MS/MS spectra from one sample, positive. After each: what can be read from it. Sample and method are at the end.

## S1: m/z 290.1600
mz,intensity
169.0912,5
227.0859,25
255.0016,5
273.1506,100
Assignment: Ion formula C13H24NO6+; adduct and structure open. A better scan would help confirm this. Much of the strong signal is not assigned to this ion. It comes off at 41 s.

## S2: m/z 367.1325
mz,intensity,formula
90.0553,10,C3H8NO2+
114.0376,6,C5H8NS+
116.0709,8,C5H10NO2+
160.0431,100,C6H10NO2S+ (piece *C1NC(C(=O)O)C(C)(C)S1)
176.0711,7,C10H10NO2+
200.0379,5,C8H10NO3S+
203.0819,5,C11H11N2O2+
208.0974,8,C11H14NO3+ (piece *C(NC(=O)Cc1ccccc1)C(=O)OC)
217.0646,42,
220.0431,17,C11H10NO2S+
232.0644,5,C9H14NO4S+ (piece *C(C(=O)OC)C1NC(C(=O)O)C(C)(C)S1)
234.0588,8,C12H12NO2S+
317.0960,5,C16H17N2O3S+ loss of CH6O2
335.1070,28,C16H19N2O4S+ loss of CH4O
367.1327,4,C17H23N2O5S+ (precursor)
Assignment: Likely COC(=O)C(NC(=O)Cc1ccccc1)C1NC(C(=O)O)C(C)(C)S1 (C17H22N2O5S, [M+H]+). It comes off at 163 s.
Chance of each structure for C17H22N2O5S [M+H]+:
  COC(=O)C(NC(=O)Cc1ccccc1)C1NC(C(=O)O)C(C)(C)S1 (72%)
  not listed (28%)

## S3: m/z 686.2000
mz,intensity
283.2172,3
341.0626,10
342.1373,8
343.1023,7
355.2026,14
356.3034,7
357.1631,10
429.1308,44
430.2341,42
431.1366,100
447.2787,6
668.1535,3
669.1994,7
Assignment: Likely siloxane background ion. A better scan would help confirm this. It comes off at 92 s.

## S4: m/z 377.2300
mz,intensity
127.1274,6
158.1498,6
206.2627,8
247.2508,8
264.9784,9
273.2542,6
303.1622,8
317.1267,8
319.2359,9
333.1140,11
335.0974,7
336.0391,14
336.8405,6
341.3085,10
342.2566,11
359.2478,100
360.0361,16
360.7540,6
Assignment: Best ion formula, uncertain: C20H34NaO5+. A better scan would help confirm this. Much of the strong signal is not assigned to this ion. It comes off at 86 s.

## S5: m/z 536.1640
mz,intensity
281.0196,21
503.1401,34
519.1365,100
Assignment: Likely siloxane background ion. A better scan would help confirm this. It comes off at 130 s.

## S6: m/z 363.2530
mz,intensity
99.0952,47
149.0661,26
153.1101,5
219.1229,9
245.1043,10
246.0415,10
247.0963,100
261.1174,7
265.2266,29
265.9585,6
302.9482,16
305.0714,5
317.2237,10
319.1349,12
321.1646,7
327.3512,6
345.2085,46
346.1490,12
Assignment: Best ion formula, uncertain: C22H35O4+. A better scan would help confirm this. Much of the strong signal is not assigned to this ion. It comes off at 30 s.

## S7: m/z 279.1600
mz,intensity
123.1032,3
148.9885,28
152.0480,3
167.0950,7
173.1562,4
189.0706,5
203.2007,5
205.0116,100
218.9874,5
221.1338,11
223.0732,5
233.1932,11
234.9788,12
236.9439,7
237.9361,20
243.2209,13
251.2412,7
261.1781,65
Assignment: Ion formula C16H23O4+; adduct and structure open. A better scan would help confirm this. Much of the strong signal is not assigned to this ion. It comes off at 140 s.

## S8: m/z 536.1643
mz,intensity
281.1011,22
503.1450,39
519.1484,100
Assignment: Likely siloxane background ion. A better scan would help confirm this. It comes off at 68 s.

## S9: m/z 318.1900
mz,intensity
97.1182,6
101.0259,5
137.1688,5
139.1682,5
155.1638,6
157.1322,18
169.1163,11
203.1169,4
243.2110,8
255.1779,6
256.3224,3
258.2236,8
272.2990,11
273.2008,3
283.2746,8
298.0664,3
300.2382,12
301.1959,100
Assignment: Ion formula C15H28NO6+; adduct and structure open. A better scan would help confirm this. Much of the strong signal is not assigned to this ion. It comes off at 149 s.

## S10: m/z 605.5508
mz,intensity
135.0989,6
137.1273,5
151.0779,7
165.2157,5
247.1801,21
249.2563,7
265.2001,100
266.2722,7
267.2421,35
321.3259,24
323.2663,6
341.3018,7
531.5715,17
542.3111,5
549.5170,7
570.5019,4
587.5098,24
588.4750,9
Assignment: Ion formula C39H73O4+; adduct and structure open. A better scan would help confirm this. It comes off at 173 s.

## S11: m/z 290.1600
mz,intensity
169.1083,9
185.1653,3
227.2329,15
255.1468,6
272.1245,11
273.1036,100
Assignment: Ion formula C13H24NO6+; adduct and structure open. A better scan would help confirm this. Much of the strong signal is not assigned to this ion. It comes off at 105 s.

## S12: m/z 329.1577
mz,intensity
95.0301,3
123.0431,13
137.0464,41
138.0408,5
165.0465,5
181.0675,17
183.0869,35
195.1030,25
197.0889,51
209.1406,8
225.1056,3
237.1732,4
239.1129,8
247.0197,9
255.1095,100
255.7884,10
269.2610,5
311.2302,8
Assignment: Best ion formula, uncertain: C14H26NaO7+. A better scan would help confirm this. Much of the strong signal is not assigned to this ion. It comes off at 188 s.

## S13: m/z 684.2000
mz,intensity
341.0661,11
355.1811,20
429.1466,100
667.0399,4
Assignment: Likely siloxane background ion. A better scan would help confirm this. It comes off at 77 s.

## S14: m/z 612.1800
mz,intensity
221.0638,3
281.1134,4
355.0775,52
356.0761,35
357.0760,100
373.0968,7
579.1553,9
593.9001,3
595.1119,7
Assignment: Likely siloxane background ion. A better scan would help confirm this. It comes off at 12 s.

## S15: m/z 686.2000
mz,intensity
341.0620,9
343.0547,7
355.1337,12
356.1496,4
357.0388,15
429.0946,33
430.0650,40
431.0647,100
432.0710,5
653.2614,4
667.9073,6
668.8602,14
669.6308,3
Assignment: Likely siloxane background ion. A better scan would help confirm this. It comes off at 27 s.

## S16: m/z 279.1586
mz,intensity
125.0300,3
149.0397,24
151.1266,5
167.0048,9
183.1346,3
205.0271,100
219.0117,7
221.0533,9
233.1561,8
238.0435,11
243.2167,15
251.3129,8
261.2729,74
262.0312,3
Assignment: Ion formula C16H23O4+; adduct and structure open. A better scan would help confirm this. Much of the strong signal is not assigned to this ion. It comes off at 79 s.

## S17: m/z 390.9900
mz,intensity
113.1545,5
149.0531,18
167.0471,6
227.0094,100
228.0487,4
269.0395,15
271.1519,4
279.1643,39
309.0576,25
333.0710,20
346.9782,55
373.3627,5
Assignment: Likely inorganic or metal-containing ion. A better scan would help confirm this. It comes off at 198 s.

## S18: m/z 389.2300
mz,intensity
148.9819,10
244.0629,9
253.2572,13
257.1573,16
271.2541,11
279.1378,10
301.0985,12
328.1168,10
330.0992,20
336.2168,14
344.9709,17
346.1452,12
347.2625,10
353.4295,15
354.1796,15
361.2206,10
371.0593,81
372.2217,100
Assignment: Best ion formula, uncertain: C21H34NaO5+. Much of the strong signal is not assigned to this ion. It comes off at 96 s.

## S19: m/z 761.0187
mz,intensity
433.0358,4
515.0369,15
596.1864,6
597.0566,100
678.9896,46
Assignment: Likely salt cluster ion: C18H27O18Na10+. A better scan would help confirm this. It comes off at 191 s.

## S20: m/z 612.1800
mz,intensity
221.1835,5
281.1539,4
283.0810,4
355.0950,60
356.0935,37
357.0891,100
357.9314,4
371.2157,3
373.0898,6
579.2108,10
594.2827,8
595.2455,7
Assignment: Likely siloxane background ion. A better scan would help confirm this. It comes off at 73 s.

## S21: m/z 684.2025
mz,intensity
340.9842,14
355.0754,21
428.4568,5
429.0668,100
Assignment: Likely siloxane background ion. A better scan would help confirm this. It comes off at 14 s.

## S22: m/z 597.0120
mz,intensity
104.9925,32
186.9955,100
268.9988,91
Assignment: Likely salt cluster ion: C14H21O14Na8+. It comes off at 191 s.

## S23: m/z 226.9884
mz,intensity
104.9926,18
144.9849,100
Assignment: Likely inorganic or metal-containing ion. It comes off at 196 s.

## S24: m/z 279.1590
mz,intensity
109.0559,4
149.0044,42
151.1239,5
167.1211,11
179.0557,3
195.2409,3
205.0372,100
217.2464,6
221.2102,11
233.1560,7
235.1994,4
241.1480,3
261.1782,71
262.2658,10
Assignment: Best ion formula, uncertain: C16H23O4+. A better scan would help confirm this. Much of the strong signal is not assigned to this ion. It comes off at 18 s.

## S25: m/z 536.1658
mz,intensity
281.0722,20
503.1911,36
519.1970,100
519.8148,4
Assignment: Likely siloxane background ion. A better scan would help confirm this. It comes off at 202 s.

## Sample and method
Organism: Homo sapiens
Mass spectrometer: LTQ Orbitrap Velos
Preparation in this study: MPLEx chloroform/methanol extraction of cells; lipid (organic) phase dried and analysed by reversed-phase LC-MS/MS on LTQ Orbitrap Velos, positive mode, HSS T3 column.
Time: 0 h
Material: primary human airway epithelial cells
Treatment: mock infection
Extract: MPLEx chloroform/methanol, lipid phase
Method: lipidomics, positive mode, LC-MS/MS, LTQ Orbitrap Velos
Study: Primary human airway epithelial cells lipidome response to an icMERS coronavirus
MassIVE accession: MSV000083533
